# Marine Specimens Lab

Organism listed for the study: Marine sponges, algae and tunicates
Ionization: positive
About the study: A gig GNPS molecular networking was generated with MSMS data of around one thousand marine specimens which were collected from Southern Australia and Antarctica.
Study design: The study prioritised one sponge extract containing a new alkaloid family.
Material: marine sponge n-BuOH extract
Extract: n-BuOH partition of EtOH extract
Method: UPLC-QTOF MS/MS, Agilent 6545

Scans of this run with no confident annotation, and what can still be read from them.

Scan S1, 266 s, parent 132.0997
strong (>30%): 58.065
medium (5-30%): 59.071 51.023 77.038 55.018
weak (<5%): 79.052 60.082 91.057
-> Small ions: 58.065 C3H8N+.

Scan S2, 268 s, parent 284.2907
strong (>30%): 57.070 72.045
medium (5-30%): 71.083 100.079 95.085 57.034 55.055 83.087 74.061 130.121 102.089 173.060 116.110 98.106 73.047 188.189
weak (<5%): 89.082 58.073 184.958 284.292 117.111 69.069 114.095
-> Small ions: 72.045 C3H6NO+, 57.070 C4H9+, 57.034 C3H5O+, 55.055 C4H7+.

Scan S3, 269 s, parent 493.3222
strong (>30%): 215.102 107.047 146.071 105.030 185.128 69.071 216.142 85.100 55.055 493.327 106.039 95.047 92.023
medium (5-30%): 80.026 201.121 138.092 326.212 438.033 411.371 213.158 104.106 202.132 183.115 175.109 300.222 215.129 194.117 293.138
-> Small ions: 138.092 C8H12NO+, 104.106 C5H14NO+, 85.100 C6H13+, 69.071 C5H9+, 55.055 C4H7+. Commonly read as 104.106 (choline), though other structures fit.

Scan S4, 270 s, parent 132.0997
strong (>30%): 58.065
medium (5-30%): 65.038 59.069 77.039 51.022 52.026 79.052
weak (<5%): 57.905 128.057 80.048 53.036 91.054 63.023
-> Small ions: 58.065 C3H8N+.

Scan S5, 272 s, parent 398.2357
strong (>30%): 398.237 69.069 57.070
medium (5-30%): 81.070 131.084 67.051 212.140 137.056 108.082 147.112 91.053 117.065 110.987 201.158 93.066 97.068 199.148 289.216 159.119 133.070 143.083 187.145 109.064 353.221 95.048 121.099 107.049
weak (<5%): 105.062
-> Small ions: 147.112 C6H15N2O2+, 117.065 C4H9N2O2+, 108.082 C7H10N+, 81.070 C6H9+, 69.069 C5H9+, 57.070 C4H9+.

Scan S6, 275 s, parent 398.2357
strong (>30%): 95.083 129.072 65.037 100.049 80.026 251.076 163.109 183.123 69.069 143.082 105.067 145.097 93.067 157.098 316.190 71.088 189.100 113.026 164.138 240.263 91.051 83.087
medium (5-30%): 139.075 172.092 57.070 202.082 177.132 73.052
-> Small ions: 69.069 C5H9+, 57.070 C4H9+.

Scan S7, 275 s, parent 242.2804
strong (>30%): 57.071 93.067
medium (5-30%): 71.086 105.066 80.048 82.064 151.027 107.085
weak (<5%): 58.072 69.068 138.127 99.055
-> No annotation.

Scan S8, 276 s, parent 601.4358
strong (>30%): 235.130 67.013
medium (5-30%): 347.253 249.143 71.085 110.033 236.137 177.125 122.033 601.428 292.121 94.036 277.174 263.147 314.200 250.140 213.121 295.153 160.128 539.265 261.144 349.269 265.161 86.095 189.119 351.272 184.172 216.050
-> Small ions: 86.095 C5H12N+, 71.085 C5H11+.

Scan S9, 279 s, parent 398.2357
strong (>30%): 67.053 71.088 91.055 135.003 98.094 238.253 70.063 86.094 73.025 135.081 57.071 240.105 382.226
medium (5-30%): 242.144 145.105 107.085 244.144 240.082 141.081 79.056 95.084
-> Small ions: 91.055 C7H7+, 57.071 C4H9+. Commonly read as 91.055 (benzyl or tropylium), though other structures fit.

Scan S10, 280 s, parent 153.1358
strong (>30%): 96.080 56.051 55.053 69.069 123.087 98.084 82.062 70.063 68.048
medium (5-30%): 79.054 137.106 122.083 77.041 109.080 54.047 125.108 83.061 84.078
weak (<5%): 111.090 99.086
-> Small ions: 69.069 C5H9+, 55.053 C4H7+.

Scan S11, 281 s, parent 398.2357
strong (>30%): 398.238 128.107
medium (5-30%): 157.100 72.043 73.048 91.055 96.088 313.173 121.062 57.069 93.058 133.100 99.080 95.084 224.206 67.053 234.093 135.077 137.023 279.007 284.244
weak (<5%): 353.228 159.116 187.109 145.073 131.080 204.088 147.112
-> Small ions: 131.080 C5H11N2O2+, 72.043 C3H6NO+, 57.069 C4H9+.

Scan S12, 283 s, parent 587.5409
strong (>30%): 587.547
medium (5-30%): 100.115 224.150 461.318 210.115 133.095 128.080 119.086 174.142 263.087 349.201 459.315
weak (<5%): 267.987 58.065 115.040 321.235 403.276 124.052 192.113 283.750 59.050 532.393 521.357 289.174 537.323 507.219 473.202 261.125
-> Best ion formula, uncertain: C36H72N2NaO2+. This ion alone may not settle the call.

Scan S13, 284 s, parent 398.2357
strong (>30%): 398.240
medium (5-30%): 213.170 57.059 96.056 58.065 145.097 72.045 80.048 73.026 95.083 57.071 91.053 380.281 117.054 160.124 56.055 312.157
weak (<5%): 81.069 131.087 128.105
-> Small ions: 117.054 C5H9O3+, 72.045 C3H6NO+, 58.065 C3H8N+, 57.071 C4H9+.

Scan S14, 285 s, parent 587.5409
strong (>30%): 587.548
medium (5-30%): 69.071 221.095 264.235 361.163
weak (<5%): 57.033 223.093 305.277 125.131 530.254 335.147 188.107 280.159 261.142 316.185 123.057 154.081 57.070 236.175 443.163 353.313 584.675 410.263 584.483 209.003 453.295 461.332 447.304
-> Best ion formula, uncertain: C36H72N2NaO2+. This ion alone may not settle the call.

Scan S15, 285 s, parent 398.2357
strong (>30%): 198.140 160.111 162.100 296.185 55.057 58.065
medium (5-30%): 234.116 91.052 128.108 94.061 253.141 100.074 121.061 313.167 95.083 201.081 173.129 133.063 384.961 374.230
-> Small ions: 128.108 C7H14NO+, 58.065 C3H8N+.

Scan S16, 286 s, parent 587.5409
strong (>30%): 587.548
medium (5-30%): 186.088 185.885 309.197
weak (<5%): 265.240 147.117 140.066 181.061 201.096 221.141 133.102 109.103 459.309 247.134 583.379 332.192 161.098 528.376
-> Best ion formula, uncertain: C36H72N2NaO2+. This ion alone may not settle the call.

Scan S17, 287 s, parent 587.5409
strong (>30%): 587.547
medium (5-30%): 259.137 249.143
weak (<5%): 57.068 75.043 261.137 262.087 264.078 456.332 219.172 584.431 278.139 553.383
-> Best ion formula, uncertain: C36H72N2NaO2+. This ion alone may not settle the call.

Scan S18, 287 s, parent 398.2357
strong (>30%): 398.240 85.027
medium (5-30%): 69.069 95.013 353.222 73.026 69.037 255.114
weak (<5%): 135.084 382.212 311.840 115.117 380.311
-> Small ions: 95.013 C5H3O2+, 69.069 C5H9+.

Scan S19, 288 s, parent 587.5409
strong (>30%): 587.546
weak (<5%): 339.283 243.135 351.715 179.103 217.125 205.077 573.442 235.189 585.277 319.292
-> Best ion formula, uncertain: C36H72N2NaO2+. This ion alone may not settle the call.
